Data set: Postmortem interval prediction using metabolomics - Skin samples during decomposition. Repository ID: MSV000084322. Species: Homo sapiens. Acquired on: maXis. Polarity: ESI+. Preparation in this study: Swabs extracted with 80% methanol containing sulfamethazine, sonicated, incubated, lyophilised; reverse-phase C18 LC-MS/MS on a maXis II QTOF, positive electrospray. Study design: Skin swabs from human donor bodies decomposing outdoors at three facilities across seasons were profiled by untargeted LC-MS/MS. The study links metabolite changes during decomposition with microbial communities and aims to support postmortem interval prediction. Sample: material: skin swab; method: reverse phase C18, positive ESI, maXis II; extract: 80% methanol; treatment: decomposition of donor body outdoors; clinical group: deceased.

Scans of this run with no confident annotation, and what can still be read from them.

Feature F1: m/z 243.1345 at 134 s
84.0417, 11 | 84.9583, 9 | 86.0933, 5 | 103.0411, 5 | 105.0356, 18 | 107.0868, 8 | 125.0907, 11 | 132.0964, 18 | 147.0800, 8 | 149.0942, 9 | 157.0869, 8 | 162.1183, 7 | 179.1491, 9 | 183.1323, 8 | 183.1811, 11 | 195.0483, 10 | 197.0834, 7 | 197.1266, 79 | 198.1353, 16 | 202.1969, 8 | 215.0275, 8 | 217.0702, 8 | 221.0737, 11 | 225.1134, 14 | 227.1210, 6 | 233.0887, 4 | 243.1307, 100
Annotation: Small ions: 107.0868 C8H11+. Ranked ion formulas (unconfirmed): C11H19N2O4+ 0.14.

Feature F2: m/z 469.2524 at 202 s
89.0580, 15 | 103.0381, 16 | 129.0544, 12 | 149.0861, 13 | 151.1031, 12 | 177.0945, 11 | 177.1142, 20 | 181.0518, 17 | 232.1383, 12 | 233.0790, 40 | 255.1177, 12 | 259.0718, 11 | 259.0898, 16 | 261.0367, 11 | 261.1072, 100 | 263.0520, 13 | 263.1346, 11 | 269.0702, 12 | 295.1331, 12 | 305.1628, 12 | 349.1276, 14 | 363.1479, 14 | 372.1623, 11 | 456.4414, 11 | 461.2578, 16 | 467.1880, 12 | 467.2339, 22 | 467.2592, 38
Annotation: Small ions: 103.0381 C4H7O3+, 89.0580 C4H9O2+.

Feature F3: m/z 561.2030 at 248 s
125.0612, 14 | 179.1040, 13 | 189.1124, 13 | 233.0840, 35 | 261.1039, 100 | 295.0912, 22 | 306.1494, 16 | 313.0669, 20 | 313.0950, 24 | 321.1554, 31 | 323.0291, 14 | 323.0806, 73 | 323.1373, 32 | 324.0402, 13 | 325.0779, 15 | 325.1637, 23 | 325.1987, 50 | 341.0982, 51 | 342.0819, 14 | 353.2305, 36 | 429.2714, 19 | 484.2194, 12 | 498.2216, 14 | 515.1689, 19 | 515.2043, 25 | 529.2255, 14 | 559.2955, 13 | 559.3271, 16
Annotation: Small ions: 125.0612 C7H9O2+.

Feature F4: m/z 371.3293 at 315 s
149.0656, 4 | 165.1227, 4 = C6H17N2O3+ | 173.1176, 4 = C9H17O3+ (loss of C12H26N2) | 177.0652, 5 | 181.9840, 8 | 187.1289, 5 | 195.1442, 4 | 209.1640, 5 | 268.1564, 5 | 268.2623, 100 = C17H34NO+ (loss of C4H9NO2) | 269.2104, 5 = C16H29O3+ (loss of C5H14N2) | 269.2646, 15 | 279.0898, 6 | 313.1409, 4 | 369.1880, 5 | 369.2163, 10 | 369.2581, 10 | 369.3012, 6
Annotation: Tentative composition C21H43N2O3+. A better scan would help confirm this. Confidence 0.74.

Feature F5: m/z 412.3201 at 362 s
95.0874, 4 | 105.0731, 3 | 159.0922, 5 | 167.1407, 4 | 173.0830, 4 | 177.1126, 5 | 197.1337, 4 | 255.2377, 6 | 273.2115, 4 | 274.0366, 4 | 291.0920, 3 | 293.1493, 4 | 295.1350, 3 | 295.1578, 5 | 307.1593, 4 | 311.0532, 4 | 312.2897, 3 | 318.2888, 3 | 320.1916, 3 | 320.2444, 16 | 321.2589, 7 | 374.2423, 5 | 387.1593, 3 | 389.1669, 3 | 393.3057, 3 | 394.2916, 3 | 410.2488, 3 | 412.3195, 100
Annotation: Tentative composition C27H42NO2+.

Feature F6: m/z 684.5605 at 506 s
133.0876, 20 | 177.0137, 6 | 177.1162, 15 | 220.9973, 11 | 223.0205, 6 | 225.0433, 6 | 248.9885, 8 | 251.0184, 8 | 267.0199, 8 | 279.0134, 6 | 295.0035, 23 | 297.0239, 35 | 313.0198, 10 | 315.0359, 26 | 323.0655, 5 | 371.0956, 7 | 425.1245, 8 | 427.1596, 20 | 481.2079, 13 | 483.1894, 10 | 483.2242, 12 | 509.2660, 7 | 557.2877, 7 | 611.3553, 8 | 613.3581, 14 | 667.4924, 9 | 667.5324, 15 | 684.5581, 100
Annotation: Losses from the precursor: NH3 to 667.5324.

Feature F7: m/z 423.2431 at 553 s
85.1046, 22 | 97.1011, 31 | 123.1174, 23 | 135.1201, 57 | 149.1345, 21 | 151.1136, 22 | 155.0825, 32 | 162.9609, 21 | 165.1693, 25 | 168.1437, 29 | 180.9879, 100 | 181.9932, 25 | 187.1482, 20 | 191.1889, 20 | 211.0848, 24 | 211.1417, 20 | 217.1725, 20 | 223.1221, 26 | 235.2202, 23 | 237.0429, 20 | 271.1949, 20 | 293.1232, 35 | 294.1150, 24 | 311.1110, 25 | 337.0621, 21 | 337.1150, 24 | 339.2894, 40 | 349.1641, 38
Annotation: Small ions: 151.1136 C10H15O+, 123.1174 C9H15+, 97.1011 C7H13+.

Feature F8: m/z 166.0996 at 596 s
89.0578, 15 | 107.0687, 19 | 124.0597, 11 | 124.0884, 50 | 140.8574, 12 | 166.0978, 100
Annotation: Losses from the precursor: C2H2O to 124.0884.
